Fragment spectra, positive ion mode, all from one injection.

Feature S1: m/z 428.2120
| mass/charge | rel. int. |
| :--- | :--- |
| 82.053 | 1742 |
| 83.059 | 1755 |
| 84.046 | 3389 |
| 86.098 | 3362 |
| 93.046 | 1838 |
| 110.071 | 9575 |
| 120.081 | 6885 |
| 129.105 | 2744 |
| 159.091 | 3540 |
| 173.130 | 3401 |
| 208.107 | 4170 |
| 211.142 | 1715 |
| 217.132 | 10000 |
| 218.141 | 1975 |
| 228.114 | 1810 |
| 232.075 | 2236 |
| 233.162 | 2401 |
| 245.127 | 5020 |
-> Fragments with one fitting formula: 159.091 C10H11N2+, 120.081 C8H10N+. tR 3.4 min.

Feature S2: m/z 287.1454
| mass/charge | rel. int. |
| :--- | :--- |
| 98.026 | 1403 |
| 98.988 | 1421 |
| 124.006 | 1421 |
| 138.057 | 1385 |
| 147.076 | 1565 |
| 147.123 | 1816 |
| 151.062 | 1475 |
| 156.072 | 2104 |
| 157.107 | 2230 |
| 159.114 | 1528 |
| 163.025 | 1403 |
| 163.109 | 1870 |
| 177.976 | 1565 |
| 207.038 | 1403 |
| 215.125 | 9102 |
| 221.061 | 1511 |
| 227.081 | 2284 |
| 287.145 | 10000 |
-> Fragments with one fitting formula: 147.123 C5H15N4O+. tR 3.4 min.

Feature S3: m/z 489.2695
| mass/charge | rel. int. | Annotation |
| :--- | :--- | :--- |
| 86.097 | 1263 | C5H12N+ |
| 98.096 | 3564 | C6H12N+ |
| 110.072 | 1444 | C5H8N3+ |
| 116.071 | 1805 |  |
| 120.080 | 5024 | C8H10N+ |
| 136.074 | 1656 | C6H8N4+• |
| 171.148 | 1531 | C9H19N2O+ |
| 173.127 | 1703 |  |
| 199.144 | 10000 | C10H19N2O2+ |
| 200.144 | 1350 | C14H18N+ |
| 227.140 | 2866 | C11H19N2O3+ |
| 231.134 | 1350 | C10H19N2O4+ |
| 245.077 | 1813 | C9H13N2O6+ |
| 263.136 | 2465 |  |
| 272.176 | 1750 | C16H22N3O+ |
| 298.118 | 1216 | C16H16N3O3+ loss of C9H21NO3 |
| 338.078 | 1240 |  |
| 487.211 | 1232 |  |
-> Ion formula probably C25H37N4O6+. A better scan would help confirm this. (p = 0.68). tR 3.4 min.

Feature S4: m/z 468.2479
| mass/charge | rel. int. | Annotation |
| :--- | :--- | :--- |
| 86.096 | 1909 | C5H12N+ |
| 122.101 | 1453 |  |
| 136.074 | 2957 | C8H10NO+ |
| 145.028 | 3247 | C9H5O2+ |
| 146.171 | 1473 |  |
| 147.044 | 5103 | C9H7O2+ |
| 177.053 | 10000 | C8H7N3O2+• |
| 178.055 | 1545 |  |
| 204.102 | 5869 | C12H14NO2+ |
| 215.137 | 1815 | C10H19N2O3+ |
| 221.132 | 1421 | C17H17+ |
| 234.111 | 5859 | C13H16NO3+ |
| 275.170 | 1951 |  |
| 292.200 | 2542 | C16H26N3O2+ loss of C10H8O3 |
| 322.213 | 2893 | C17H28N3O3+ loss of C9H6O2 |
| 465.266 | 1639 |  |
| 466.265 | 2935 |  |
| 468.252 | 1785 | C26H34N3O5+ (precursor) |
-> Tentatively COc1cc(C=CC(=O)NCCCNCCCCNC(=O)C=Cc2ccc(O)cc2)ccc1O or a related isomer (C26H33N3O5, [M+H]+). (p = 0.51). tR 3.4 min.
Candidates for C26H33N3O5 [M+H]+, with the chance of each: COc1cc(C=CC(=O)N(CCCCN)CCCNC(=O)C=Cc2ccc(O)cc2)ccc1O (0.10) | COc1cc(C=CC(=O)NCCCNCCCCNC(=O)C=Cc2ccc(O)cc2)ccc1O (0.09) | COc1cc(C=CC(=O)NCCCCNCCCNC(=O)C=Cc2ccc(O)cc2)ccc1O (0.09) | COc1cc(C=CC(=O)N(CCCN)CCCCNC(=O)C=Cc2ccc(O)cc2)ccc1O (0.08) | COc1cc(C=CC(=O)NCCCN(CCCCN)C(=O)C=Cc2ccc(O)cc2)ccc1O (0.06) | something else (0.58)

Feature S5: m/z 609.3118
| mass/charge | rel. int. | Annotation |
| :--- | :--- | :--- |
| 116.069 | 6621 |  |
| 120.079 | 2388 |  |
| 129.102 | 2158 | C6H13N2O+ |
| 136.075 | 2795 | C8H10NO+ |
| 170.082 | 1783 | C11H10N2+• |
| 188.089 | 2388 |  |
| 206.103 | 5923 | C11H14N2O2+• |
| 221.128 | 2681 | C12H17N2O2+ |
| 249.124 | 2971 | C13H17N2O3+ |
| 263.136 | 10000 |  |
| 265.152 | 9282 |  |
| 266.162 | 2910 | C14H22N2O3+• |
| 283.166 | 5894 | C14H23N2O4+ |
| 293.149 | 5610 | C15H21N2O4+ |
| 301.173 | 3682 | C9H25N4O7+ |
| 319.185 | 5151 | C14H27N2O6+ |
| 329.168 | 3054 |  |
| 440.215 | 2961 | C21H32N2O8+• |
-> Likely formula C29H44N4O10 ([M+H]+, ion C29H45N4O10+). (p = 0.87). tR 3.4 min.

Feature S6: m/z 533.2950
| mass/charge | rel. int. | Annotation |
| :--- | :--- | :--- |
| 86.097 | 2072 | C5H12N+ |
| 112.076 | 2991 | C6H10NO+ |
| 116.071 | 6069 | C5H10NO2+ |
| 120.080 | 10000 | C8H10N+ |
| 130.086 | 2377 | C6H12NO2+ |
| 132.065 | 2086 | C5H10NO3+ |
| 157.107 | 1761 |  |
| 201.125 | 1281 | C12H15N3+• |
| 205.097 | 1309 | C11H13N2O2+ |
| 225.159 | 9238 | C12H21N2O2+ |
| 243.171 | 4485 | C12H23N2O3+ |
| 244.170 | 1357 | C16H22NO+ |
| 245.148 | 7031 | C11H21N2O4+ |
| 253.153 | 4888 | C13H21N2O3+ |
| 263.139 | 7607 | C14H19N2O3+ |
| 264.145 | 1521 |  |
| 273.146 | 2532 |  |
| 531.244 | 1506 |  |
-> Ion formula probably C27H41N4O7+. (p = 0.58). tR 3.4 min.

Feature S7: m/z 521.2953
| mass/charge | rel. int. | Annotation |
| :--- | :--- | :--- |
| 86.096 | 1726 | C5H12N+ |
| 100.077 | 1989 |  |
| 110.071 | 1453 | C5H8N3+ |
| 116.070 | 6133 | C5H10NO2+ |
| 118.086 | 6655 | C5H12NO2+ |
| 119.089 | 2170 |  |
| 120.080 | 4150 | C8H10N+ |
| 136.075 | 1998 | C8H10NO+ |
| 211.144 | 2615 | C11H19N2O2+ |
| 215.134 | 2107 |  |
| 228.047 | 1381 | C7H8N4O5+• |
| 229.155 | 2698 | C11H21N2O3+ |
| 231.169 | 10000 | C11H23N2O3+ |
| 239.138 | 2607 | C12H19N2O3+ |
| 259.163 | 3005 | C12H23N2O4+ |
| 263.136 | 2871 |  |
| 265.087 | 1272 | C20H11N+• |
| 406.234 | 1635 | C21H32N3O5+ loss of C5H9NO2 |
-> Ion formula probably C26H41N4O7+. (p = 0.51). tR 3.5 min.

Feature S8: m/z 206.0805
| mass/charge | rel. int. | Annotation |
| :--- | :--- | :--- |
| 71.976 | 243 |  |
| 77.040 | 283 |  |
| 91.056 | 253 |  |
| 103.054 | 479 | C8H7+ loss of C3H5NO3 |
| 105.044 | 243 |  |
| 110.003 | 246 |  |
| 117.058 | 389 |  |
| 118.065 | 842 | C8H8N+ loss of C3H4O3 |
| 125.018 | 253 |  |
| 125.062 | 260 |  |
| 128.049 | 6846 | C9H6N+ loss of C2H6O3 |
| 129.052 | 1002 |  |
| 130.058 | 316 |  |
| 132.044 | 1841 | C8H6NO+ loss of C3H6O2 |
| 133.050 | 389 |  |
| 146.060 | 10000 | C9H8NO+ loss of C2H4O2 |
| 147.062 | 919 |  |
| 168.027 | 243 |  |
-> [M+H]+ of C11H11NO3; best candidate, uncertain: Methyl oxindole-3-acetate, COC(=O)CC1C(=O)Nc2ccccc21. (p = 0.67). tR 3.5 min.
Candidates for C11H11NO3 [M+H]+, with the chance of each: Methyl oxindole-3-acetate, COC(=O)CC1C(=O)Nc2ccccc21 (0.67) | 2-(4-oxo-2,3-dihydro-1H-quinolin-2-yl)acetic acid, O=C(O)CC1CC(=O)c2ccccc2N1 (0.04) | something else (0.29)

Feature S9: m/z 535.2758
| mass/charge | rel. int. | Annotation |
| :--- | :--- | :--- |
| 86.097 | 1379 |  |
| 112.076 | 1221 | C6H10NO+ |
| 116.070 | 4382 | C5H10NO2+ |
| 120.081 | 5586 | C8H10N+ |
| 130.086 | 1891 | C6H12NO2+ |
| 132.065 | 5396 | C5H10NO3+ |
| 136.075 | 816 | C8H10NO+ |
| 159.076 | 970 | C6H11N2O3+ |
| 199.142 | 804 | C10H19N2O2+ |
| 225.158 | 5132 | C12H21N2O2+ |
| 243.170 | 1031 | C12H23N2O3+ |
| 245.149 | 10000 | C11H21N2O4+ |
| 246.150 | 812 |  |
| 253.154 | 861 | C13H21N2O3+ |
| 263.137 | 4846 | C14H19N2O3+ |
| 264.140 | 1295 |  |
| 273.142 | 2634 | C12H21N2O5+ |
| 533.259 | 1376 |  |
-> Likely formula C26H38N4O8 ([M+H]+, ion C26H39N4O8+). (p = 0.90). tR 3.5 min.

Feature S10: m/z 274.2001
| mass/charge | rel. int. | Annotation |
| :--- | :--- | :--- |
| 84.043 | 1587 |  |
| 93.072 | 1108 |  |
| 102.054 | 9092 | C4H8NO2+ loss of C10H20O2 |
| 105.070 | 1260 | C8H9+ loss of C6H19NO4 |
| 116.070 | 9297 | C5H10NO2+ loss of C9H18O2 |
| 128.985 | 1171 |  |
| 142.069 | 1184 |  |
| 146.058 | 1461 |  |
| 152.946 | 1398 |  |
| 162.074 | 2292 |  |
| 198.931 | 1650 |  |
| 214.179 | 10000 | C12H24NO2+ loss of C2H4O2 |
| 215.183 | 1763 |  |
| 216.942 | 1298 |  |
| 228.106 | 1121 |  |
| 234.951 | 4031 |  |
| 252.963 | 1411 |  |
| 274.200 | 4346 | C14H28NO4+ (precursor) |
-> Likely formula C14H27NO4 ([M+H]+, ion C14H28NO4+). (p = 0.84). tR 3.5 min.
Candidates for C14H27NO4 [M+H]+, with the chance of each: 3-[2-carboxyethyl(2-ethylhexyl)amino]propanoic acid, CCCCC(CC)CN(CCC(=O)O)CCC(=O)O (0.40) | 3-[2-carboxyethyl(octyl)amino]propanoic acid, CCCCCCCCN(CCC(=O)O)CCC(=O)O (0.08) | methyl 2-[2-ethylhexyl-(2-methoxy-2-oxoethyl)amino]acetate, CCCCC(CC)CN(CC(=O)OC)CC(=O)OC (0.03) | something else (0.49)

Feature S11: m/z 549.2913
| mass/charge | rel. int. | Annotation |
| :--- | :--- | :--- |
| 86.095 | 597 |  |
| 100.076 | 2083 | C5H10NO+ |
| 116.070 | 2629 | C5H10NO2+ |
| 120.081 | 2559 | C8H10N+ |
| 144.099 | 665 |  |
| 146.081 | 10000 | C6H12NO3+ |
| 147.082 | 1014 |  |
| 215.137 | 597 |  |
| 239.174 | 2898 | C13H23N2O2+ |
| 240.177 | 787 |  |
| 241.151 | 706 | C7H21N4O5+ |
| 257.183 | 559 |  |
| 259.165 | 4978 | C12H23N2O4+ |
| 260.168 | 1228 |  |
| 263.138 | 3655 | C14H19N2O3+ |
| 267.169 | 889 | C14H23N2O3+ |
| 287.159 | 2913 | C13H23N2O5+ |
| 288.164 | 626 |  |
-> Ion formula probably C27H41N4O8+. (p = 0.63). tR 3.5 min.

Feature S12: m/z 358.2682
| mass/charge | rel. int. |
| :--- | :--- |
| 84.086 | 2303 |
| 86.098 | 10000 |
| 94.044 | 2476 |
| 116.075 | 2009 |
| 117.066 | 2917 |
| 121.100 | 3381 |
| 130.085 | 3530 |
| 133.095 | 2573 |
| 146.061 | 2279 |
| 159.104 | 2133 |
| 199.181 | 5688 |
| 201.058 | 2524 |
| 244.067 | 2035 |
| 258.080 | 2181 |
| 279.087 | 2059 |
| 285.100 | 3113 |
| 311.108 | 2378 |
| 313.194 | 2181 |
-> Ion formula probably C18H36N3O4+. A better scan would help confirm this. Much of the strong signal is not assigned to this ion. tR 3.5 min.

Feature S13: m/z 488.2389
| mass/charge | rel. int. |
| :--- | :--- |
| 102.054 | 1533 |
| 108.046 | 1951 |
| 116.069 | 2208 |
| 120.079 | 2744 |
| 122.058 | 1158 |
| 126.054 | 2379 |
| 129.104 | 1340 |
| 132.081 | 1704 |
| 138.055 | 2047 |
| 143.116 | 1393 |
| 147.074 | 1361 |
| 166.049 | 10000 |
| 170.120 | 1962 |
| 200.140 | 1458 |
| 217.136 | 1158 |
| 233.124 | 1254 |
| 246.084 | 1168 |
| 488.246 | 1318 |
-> Fragments with one fitting formula: 138.055 C7H8NO2+, 132.081 C9H10N+, 116.069 C5H10NO2+, 102.054 C4H8NO2+. tR 3.5 min.

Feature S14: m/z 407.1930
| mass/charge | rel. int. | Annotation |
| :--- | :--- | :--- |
| 84.080 | 570 | C5H10N+ |
| 86.097 | 756 | C5H12N+ |
| 120.080 | 1251 | C8H10N+ |
| 121.083 | 762 |  |
| 130.064 | 644 | C9H8N+ |
| 144.078 | 551 | C8H11NNa+ |
| 147.077 | 601 |  |
| 147.115 | 669 |  |
| 159.094 | 563 |  |
| 172.077 | 650 |  |
| 179.069 | 1003 | C8H12NaO3+ |
| 180.089 | 693 | C9H12N2O2+• |
| 202.084 | 898 | C10H13NNaO2+ |
| 203.072 | 638 | C15H9N+• |
| 223.148 | 669 | C17H19+ loss of C5H9N2NaO4 |
| 261.081 | 570 |  |
| 313.216 | 892 |  |
| 407.193 | 10000 | C22H28N2NaO4+ (precursor) |
-> Ion formula probably C22H28N2NaO4+. This ion alone may not settle the call. (p = 0.66). tR 3.6 min.

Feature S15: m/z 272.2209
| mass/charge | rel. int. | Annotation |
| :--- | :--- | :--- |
| 95.084 | 1028 |  |
| 96.093 | 565 |  |
| 103.057 | 586 |  |
| 107.046 | 676 |  |
| 109.101 | 696 | C8H13+ loss of C7H17NO3 |
| 121.104 | 828 |  |
| 130.064 | 842 |  |
| 130.085 | 579 | C6H12NO2+ loss of C9H18O |
| 146.112 | 510 |  |
| 167.045 | 579 |  |
| 185.052 | 704 |  |
| 194.910 | 558 |  |
| 222.185 | 3511 | C14H24NO+ loss of CH6O2 |
| 227.055 | 641 |  |
| 246.106 | 524 |  |
| 254.211 | 10000 | C15H28NO2+ loss of H2O |
| 255.212 | 1069 |  |
| 272.223 | 2979 | C15H30NO3+ (precursor) |
-> Likely formula C15H29NO3 ([M+H]+, ion C15H30NO3+). (p = 0.77). tR 3.6 min.

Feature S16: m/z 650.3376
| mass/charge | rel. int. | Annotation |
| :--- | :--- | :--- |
| 86.097 | 1256 | C5H12N+ |
| 100.076 | 1516 | C5H10NO+ |
| 116.070 | 1490 | C5H10NO2+ |
| 120.081 | 1868 | C8H10N+ |
| 145.100 | 1240 | C11H13+ |
| 195.149 | 1458 | C11H19N2O+ |
| 213.158 | 2195 |  |
| 229.120 | 2581 | C13H15N3O+• |
| 229.151 | 1172 |  |
| 247.128 | 10000 | C10H19N2O5+ |
| 250.126 | 4138 |  |
| 263.138 | 3601 | C14H19N2O3+ |
| 274.139 | 1851 | C11H20N3O5+ |
| 316.185 | 2018 | C14H26N3O5+ |
| 360.212 | 6426 | C16H30N3O6+ |
| 361.214 | 3494 |  |
| 363.212 | 1265 |  |
| 388.207 | 1633 | C17H30N3O7+ |
-> Likely formula C31H47N5O10 ([M+H]+, ion C31H48N5O10+). (p = 0.76). tR 3.6 min.

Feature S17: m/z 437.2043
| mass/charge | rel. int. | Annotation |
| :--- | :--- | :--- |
| 86.095 | 2009 | C5H12N+ |
| 110.070 | 2385 |  |
| 119.084 | 1929 |  |
| 120.082 | 5264 |  |
| 130.061 | 2206 |  |
| 130.082 | 2957 |  |
| 143.116 | 2451 |  |
| 165.141 | 1797 |  |
| 177.055 | 1748 | C10H9O3+ |
| 189.085 | 2042 |  |
| 211.105 | 1830 | C8H16N2NaO3+ |
| 227.112 | 2157 |  |
| 228.102 | 2009 | C14H14NO2+ |
| 251.113 | 1830 |  |
| 267.100 | 2369 |  |
| 369.067 | 2173 |  |
| 387.075 | 1715 |  |
| 437.204 | 10000 | C23H30N2NaO5+ (precursor) |
-> Ion formula probably C23H30N2NaO5+. This ion alone may not settle the call. (p = 0.80). tR 3.7 min.

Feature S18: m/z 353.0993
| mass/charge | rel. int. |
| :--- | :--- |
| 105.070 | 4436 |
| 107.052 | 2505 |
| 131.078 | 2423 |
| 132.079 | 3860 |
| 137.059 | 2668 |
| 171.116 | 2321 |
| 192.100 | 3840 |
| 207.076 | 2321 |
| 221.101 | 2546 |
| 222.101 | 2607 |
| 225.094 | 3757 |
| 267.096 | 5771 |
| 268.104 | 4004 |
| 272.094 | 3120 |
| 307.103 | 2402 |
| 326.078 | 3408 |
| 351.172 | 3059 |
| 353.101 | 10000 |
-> Ion formula probably C18H18NaO6+. A better scan would help confirm this. Much of the strong signal is not assigned to this ion. tR 3.7 min.

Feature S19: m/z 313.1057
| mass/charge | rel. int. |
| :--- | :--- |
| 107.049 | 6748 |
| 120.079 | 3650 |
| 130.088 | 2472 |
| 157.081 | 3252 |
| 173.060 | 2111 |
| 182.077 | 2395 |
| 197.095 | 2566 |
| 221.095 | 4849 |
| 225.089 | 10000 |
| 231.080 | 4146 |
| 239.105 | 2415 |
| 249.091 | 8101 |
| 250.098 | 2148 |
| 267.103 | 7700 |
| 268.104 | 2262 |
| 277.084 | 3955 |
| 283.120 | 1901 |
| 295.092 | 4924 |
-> Precursor loses 2 H2O to 277.084, CH2O2 + H2O to 249.091, C2H2O3 to 239.105. tR 3.7 min.

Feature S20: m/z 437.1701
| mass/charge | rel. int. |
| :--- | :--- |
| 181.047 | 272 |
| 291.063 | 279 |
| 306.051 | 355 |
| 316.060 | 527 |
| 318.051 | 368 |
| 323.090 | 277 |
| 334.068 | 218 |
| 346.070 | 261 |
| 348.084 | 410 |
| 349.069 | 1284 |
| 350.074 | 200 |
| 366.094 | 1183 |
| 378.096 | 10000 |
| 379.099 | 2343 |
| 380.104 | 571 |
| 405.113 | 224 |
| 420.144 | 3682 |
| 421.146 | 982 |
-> Precursor loses NH3 to 420.144, C3H9N to 378.096. Tentative formulas, best first: C24H25N2O6+ 0.86. Under C24H25N2O6+: fragments: 420.144 C24H22NO6+, 378.096 C21H16NO6+, 366.094 C20H16NO6+, 349.069 C20H13O6+, 348.084 C20H14NO5+. tR 3.8 min.

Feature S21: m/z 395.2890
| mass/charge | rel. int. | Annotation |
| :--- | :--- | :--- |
| 107.086 | 5684 | C8H11+ |
| 120.082 | 5713 |  |
| 121.084 | 5210 |  |
| 133.099 | 3792 |  |
| 147.082 | 5659 |  |
| 159.079 | 4314 | C11H11O+ |
| 159.112 | 4265 | C7H15N2O2+ |
| 183.115 | 5786 | C14H15+ |
| 187.111 | 4438 | C13H15O+ |
| 201.123 | 6108 | C9H17N2O3+ loss of C13H22O |
| 203.102 | 3691 | C8H15N2O4+ loss of C14H24 |
| 211.108 | 5288 | C10H15N2O3+ loss of C12H24O |
| 215.107 | 4812 | C14H15O2+ loss of C8H24N2O2 |
| 243.171 | 6484 | C12H23N2O3+ loss of C10H16O |
| 271.168 | 4863 |  |
| 342.241 | 8755 | C22H32NO2+ loss of 2 H2O + NH3 |
| 359.267 | 9849 | C22H35N2O2+ loss of 2 H2O |
| 377.275 | 10000 |  |
-> Ion formula probably C22H39N2O4+. A better scan would help confirm this. (p = 0.75). tR 3.8 min.

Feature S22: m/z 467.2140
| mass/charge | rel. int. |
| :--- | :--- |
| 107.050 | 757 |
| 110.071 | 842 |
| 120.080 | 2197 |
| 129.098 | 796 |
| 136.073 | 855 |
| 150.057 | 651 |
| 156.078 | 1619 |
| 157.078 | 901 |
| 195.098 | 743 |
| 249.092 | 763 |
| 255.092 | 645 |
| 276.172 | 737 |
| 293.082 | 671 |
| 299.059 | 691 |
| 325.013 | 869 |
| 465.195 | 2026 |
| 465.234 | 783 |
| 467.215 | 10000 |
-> Ion formula probably C24H32N2NaO6+. This ion alone may not settle the call. tR 3.8 min.

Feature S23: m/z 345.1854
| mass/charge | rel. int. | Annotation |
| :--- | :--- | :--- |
| 120.081 | 768 |  |
| 154.018 | 759 |  |
| 170.047 | 324 |  |
| 172.027 | 786 |  |
| 176.039 | 318 |  |
| 190.036 | 321 |  |
| 194.094 | 327 |  |
| 207.098 | 983 |  |
| 208.051 | 327 |  |
| 213.094 | 315 |  |
| 215.125 | 330 |  |
| 256.075 | 321 |  |
| 257.079 | 306 |  |
| 262.133 | 491 |  |
| 265.206 | 335 |  |
| 273.166 | 10000 | C12H26NaO5+ loss of C3H4O2 |
| 274.169 | 1721 |  |
| 345.188 | 5493 | C15H30NaO7+ (precursor) |
-> Likely formula C15H30O7 ([M+Na]+, ion C15H30NaO7+). A better scan would help confirm this. (p = 0.84). tR 3.8 min.
Candidates for C15H30O7 [M+Na]+, with the chance of each: CC(O)COC(C)COC(C)COC(C)COCCC(=O)O (0.18) | CC(O)COC(C)COC(C)COC(C)COC(C)C(=O)O (in silico) (0.10) | CCCCOCCOCCOCCOCCOCCC(=O)O (0.06) | something else (0.66)

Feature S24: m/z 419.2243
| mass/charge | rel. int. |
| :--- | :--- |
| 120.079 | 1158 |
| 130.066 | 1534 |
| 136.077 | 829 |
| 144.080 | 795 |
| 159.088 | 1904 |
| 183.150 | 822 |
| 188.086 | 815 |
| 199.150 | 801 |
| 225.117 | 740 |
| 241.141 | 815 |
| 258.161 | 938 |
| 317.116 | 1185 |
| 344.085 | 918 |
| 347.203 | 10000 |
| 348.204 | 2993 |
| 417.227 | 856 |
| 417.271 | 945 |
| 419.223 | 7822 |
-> Fragments with one fitting formula: 144.080 C10H10N+, 130.066 C9H8N+. tR 3.8 min.

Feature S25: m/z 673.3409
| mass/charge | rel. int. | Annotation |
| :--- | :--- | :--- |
| 116.072 | 1287 |  |
| 130.055 | 1277 |  |
| 203.071 | 1208 | C12H11O3+ |
| 213.120 | 1335 |  |
| 215.139 | 1130 |  |
| 244.124 | 1366 | C19H16+• |
| 263.137 | 1188 |  |
| 319.160 | 2151 |  |
| 325.106 | 1935 |  |
| 351.094 | 1287 |  |
| 457.166 | 1218 |  |
| 511.282 | 2544 | C29H39N2O6+ loss of C3H11N2NaO4 |
| 523.271 | 1188 |  |
| 553.302 | 3174 |  |
| 554.297 | 1837 |  |
| 576.291 | 1130 |  |
| 637.317 | 1208 |  |
| 673.340 | 10000 | C32H50N4NaO10+ (precursor) |
-> Likely formula C32H50N4O10 ([M+Na]+, ion C32H50N4NaO10+). This ion alone may not settle the call. (p = 0.82). tR 3.8 min.

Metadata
Source: Mus musculus
Mass spectrometer: maXis
Treatment: 2FL in drinking water
Method: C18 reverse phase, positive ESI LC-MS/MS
Time: d1 before treatment
Treatment stage: Pre-treatment
Material: feces
